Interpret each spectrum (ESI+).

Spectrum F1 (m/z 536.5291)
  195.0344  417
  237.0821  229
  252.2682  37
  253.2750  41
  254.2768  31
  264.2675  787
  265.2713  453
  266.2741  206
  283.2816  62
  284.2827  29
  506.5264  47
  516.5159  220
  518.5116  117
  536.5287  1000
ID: Tentative composition C35H68NO2+. What was isolated is the M+2 isotope of that ion. Retention time: 428 s.

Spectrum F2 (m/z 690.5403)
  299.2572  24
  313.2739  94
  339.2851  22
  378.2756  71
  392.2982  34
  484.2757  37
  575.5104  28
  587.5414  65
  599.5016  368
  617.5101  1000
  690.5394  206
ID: Reads as inorganic or metal-containing ion. This scan alone may not settle the call. Retention time: 436 s.

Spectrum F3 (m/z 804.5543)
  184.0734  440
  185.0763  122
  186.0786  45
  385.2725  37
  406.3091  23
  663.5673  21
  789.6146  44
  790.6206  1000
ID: Tentative composition C46H79NO8P+. This scan alone may not settle the call. Some main peaks are unassigned, so the spectrum may be mixed. Retention time: 437 s.

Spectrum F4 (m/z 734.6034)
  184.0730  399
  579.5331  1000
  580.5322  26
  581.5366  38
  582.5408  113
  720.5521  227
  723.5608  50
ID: Tentative composition C41H85NO7P+. Class: Glycerophospholipids. This scan alone may not settle the call. Retention time: 439 s.
Fragment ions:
- 184.0730 C5H15NO4P+
- 579.5331 C37H71O4+ (C4H14NO3P lost)

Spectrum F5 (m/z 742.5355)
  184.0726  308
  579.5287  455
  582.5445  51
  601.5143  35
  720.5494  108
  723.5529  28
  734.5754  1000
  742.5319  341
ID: Tentative composition C39H78NNaO8P+. This scan alone may not settle the call. Some main peaks are unassigned, so the spectrum may be mixed. Retention time: 439 s.

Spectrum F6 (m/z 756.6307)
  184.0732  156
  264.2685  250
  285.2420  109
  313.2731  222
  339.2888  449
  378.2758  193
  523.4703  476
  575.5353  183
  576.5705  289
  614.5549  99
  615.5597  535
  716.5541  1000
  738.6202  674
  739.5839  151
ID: Tentative composition C44H86NO8+. Class: Sphingolipids. Retention time: 441 s.
Fragment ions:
- 184.0732 C9H12O4+•
- 264.2685 C18H34N+
- 285.2420 C17H33O3+
- 313.2731 C19H37O3+
- 339.2888 C21H39O3+
- 378.2758 C23H38O4+•
- 523.4703 C33H63O4+
- 576.5705 C38H74NO2+ (C6H12O6 lost)
- 738.6202 C44H84NO7+ (H2O lost)

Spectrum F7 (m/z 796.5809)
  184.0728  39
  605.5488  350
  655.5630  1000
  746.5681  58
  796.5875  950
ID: Tentative composition C45H83NO8P+. Class: Glycerophospholipids. Retention time: 444 s.
Fragment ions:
- 605.5488 C39H73O4+ (C6H10NO4P lost)
- 655.5630 C43H75O4+ (C2H8NO4P lost)
- 746.5681 C41H81NO8P+ (C4H2 lost)
- 796.5875 precursor

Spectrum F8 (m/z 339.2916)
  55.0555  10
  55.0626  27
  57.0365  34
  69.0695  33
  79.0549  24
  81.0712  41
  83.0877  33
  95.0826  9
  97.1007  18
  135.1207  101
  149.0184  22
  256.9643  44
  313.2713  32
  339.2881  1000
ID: Low-mass fragments fit 97.1007 C7H13+, 79.0549 C6H7+, 69.0695 C5H9+. No formula scored well. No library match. Retention time: 446 s.

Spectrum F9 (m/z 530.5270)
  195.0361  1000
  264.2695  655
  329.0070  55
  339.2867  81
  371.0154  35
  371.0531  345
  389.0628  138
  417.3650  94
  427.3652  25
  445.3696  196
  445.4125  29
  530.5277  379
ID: Tentative composition C36H68NO+. This scan alone may not settle the call. Some main peaks are unassigned, so the spectrum may be mixed. Retention time: 446 s.

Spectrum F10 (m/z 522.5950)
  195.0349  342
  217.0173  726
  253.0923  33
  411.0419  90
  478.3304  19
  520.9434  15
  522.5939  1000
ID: Tentative composition C36H76N+. Some main peaks are unassigned, so the spectrum may be mixed. Retention time: 448 s.

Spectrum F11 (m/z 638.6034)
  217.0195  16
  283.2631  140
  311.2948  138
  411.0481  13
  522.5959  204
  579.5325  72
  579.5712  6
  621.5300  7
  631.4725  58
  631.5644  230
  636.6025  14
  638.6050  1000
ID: Tentative composition C40H80NO4+. This scan alone may not settle the call. Retention time: 449 s.
Fragment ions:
- 283.2631 C18H35O2+
- 311.2948 C20H39O2+
- 522.5959 C36H76N+ (C4H4O4 lost)
- 579.5325 C37H71O4+ (C3H9N lost)

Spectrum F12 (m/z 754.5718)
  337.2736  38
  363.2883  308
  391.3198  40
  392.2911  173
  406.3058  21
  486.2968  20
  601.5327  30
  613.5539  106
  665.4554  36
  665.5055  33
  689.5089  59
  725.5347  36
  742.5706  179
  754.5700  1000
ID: Likely formula C43H80NO7P ([M+H]+, ion C43H81NO7P+). Class: Glycerophospholipids. Retention time: 452 s.
Fragment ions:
- 337.2736 C21H37O3+
- 363.2883 C23H39O3+
- 391.3198 C25H43O3+
- 392.2911 C20H43NO4P+
- 406.3058 C21H45NO4P+
- 486.2968 C25H45NO6P+
- 601.5327 C36H74O4P+ (C7H7NO3 lost)
- 613.5539 C41H73O3+ (C2H8NO4P lost)
- 665.5055 C43H70O3P+ (H11NO4 lost)
- 725.5347 C41H76NO7P+•
- 754.5700 precursor

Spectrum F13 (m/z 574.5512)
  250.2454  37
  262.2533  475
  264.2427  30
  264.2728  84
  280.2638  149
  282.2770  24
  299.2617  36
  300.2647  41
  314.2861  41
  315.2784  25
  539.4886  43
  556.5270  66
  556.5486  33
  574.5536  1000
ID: Tentative formulas, best first: C38H72NO2+ 0.28. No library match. Retention time: 453 s.

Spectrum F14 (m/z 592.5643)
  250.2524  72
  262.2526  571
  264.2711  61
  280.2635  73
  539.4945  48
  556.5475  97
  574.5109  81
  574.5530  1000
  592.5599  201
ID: Tentatively the lipid Cer 38:2;O2 (C38H73NO3, [M+H]+). Retention time: 453 s.
Fragment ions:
- 250.2524 C17H32N+
- 262.2526 C18H32N+
- 280.2635 C18H34NO+
- 556.5475 C38H70NO+ (2 H2O lost)
- 574.5530 C38H72NO2+ (H2O lost)
- 592.5599 precursor

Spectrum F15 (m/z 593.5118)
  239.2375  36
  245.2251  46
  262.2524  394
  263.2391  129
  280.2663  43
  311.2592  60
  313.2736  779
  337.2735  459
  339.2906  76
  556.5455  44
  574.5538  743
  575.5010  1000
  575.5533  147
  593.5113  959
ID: Tentative composition C37H69O5+. This scan alone may not settle the call. Retention time: 453 s.
Fragment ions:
- 245.2251 C18H29+
- 311.2592 C19H35O3+
- 313.2736 C19H37O3+
- 337.2735 C21H37O3+
- 339.2906 C21H39O3+
- 575.5010 C37H67O4+ (H2O lost)
- 593.5113 precursor

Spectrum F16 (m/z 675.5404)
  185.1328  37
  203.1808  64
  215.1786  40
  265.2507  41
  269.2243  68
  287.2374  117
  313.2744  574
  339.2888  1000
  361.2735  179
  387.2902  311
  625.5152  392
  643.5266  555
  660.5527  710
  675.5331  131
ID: Tentative composition C37H76N2O6P+. Retention time: 454 s.
Fragment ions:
- 287.2374 C20H31O+
- 313.2744 C19H37O3+
- 339.2888 C21H39O3+
- 361.2735 C23H37O3+

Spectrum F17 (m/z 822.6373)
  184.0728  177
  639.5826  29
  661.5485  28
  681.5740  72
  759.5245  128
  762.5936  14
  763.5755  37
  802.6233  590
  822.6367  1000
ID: Composition C48H89NO7P+; not identified further. Retention time: 457 s.

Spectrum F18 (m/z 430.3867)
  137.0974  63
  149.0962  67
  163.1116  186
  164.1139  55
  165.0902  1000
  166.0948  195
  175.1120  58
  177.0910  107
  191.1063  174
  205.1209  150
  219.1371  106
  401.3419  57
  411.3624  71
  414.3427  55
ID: Tentative formulas, best first: C25H52NO4+ 0.72. If C25H52NO4+: peaks explained: 175.1120 C12H15O+, 165.0902 C10H13O2+, 163.1116 C11H15O+, 149.0962 C10H13O+. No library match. Retention time: 458 s.

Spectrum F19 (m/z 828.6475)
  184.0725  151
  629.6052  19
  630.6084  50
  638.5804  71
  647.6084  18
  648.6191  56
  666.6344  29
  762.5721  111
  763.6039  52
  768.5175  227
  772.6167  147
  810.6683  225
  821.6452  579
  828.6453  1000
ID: Tentative composition C47H91NO8P+. This scan alone may not settle the call. Retention time: 460 s.

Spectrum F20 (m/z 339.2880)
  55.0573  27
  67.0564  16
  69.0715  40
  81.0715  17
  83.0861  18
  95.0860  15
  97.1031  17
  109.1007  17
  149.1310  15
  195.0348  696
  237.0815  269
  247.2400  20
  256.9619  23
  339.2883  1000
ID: Tentative composition C21H39O3+. The call may need more than this one scan. Retention time: 461 s.

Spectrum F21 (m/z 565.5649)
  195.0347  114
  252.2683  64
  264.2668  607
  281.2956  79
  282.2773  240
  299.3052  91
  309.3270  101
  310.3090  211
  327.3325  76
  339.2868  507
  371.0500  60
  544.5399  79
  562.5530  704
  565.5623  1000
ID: Tentative composition C36H73N2O2+. Retention time: 461 s.

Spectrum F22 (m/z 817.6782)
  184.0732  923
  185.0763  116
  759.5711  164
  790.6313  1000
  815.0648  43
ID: Tentative composition C46H94N2O7P+. Retention time: 470 s.

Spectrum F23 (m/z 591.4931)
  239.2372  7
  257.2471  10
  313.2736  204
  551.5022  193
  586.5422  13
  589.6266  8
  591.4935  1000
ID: Tentative composition C35H68NaO5+. Retention time: 471 s.
Fragment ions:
- 257.2471 C16H33O2+
- 313.2736 C19H37O3+
- 591.4935 precursor

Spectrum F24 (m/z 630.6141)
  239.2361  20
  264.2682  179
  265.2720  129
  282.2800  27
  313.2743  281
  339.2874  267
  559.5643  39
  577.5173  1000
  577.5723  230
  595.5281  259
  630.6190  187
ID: Tentative composition C42H80NO2+. This scan alone may not settle the call. Some main peaks are unassigned, so the spectrum may be mixed. Retention time: 474 s.

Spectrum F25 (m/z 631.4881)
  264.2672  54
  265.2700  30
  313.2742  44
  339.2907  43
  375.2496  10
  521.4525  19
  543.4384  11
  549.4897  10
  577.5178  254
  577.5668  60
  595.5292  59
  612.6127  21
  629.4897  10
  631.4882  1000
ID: Composition C37H68NaO6+; not identified further. This ion alone may not settle the call. Retention time: 474 s.

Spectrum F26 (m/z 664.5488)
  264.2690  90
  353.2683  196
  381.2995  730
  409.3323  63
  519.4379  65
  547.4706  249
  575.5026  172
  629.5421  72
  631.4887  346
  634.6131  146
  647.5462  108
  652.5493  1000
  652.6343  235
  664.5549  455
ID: Tentative composition C40H74NO6+. Retention time: 474 s.
Fragment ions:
- 264.2690 C18H34N+
- 353.2683 C21H37O4+
- 381.2995 C23H41O4+
- 409.3323 C25H45O4+
- 519.4379 C33H59O4+ (C7H15NO2 lost)
- 547.4706 C35H63O4+ (C5H11NO2 lost)
- 575.5026 C37H67O4+ (C3H7NO2 lost)
- 647.5462 C40H73NO5+•
- 664.5549 precursor

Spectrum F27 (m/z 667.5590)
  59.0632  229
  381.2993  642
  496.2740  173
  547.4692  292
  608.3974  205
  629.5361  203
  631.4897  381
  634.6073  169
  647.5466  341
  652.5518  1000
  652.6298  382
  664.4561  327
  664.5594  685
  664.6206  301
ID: Composition C39H75N2O6+; not identified further. This ion alone may not settle the call. Retention time: 474 s.

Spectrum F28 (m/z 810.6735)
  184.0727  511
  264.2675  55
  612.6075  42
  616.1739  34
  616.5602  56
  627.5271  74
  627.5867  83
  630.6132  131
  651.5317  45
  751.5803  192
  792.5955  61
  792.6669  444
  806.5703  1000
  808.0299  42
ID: Neutral losses: H2O to 792.6669, C6H12O6 to 630.6132. No formula scored well. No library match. Retention time: 475 s.

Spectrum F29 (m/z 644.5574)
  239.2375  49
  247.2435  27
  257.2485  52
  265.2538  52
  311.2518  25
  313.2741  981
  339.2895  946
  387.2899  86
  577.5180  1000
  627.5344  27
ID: Tentative composition C41H74NO4+. Retention time: 476 s.
Fragment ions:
- 239.2375 C16H31O+
- 257.2485 C16H33O2+
- 265.2538 C18H33O+
- 313.2741 C19H37O3+
- 339.2895 C21H39O3+
- 387.2899 C25H39O3+
- 577.5180 C37H69O4+ (C4H5N lost)

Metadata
Species: Rattus norvegicus
Preparation in this study: Lipid extraction from supraspinatus muscle.
Sample metadata: time: 60 days after surgery; material: supraspinatus muscle; setting: right shoulder; health: rotator cuff tear
Project: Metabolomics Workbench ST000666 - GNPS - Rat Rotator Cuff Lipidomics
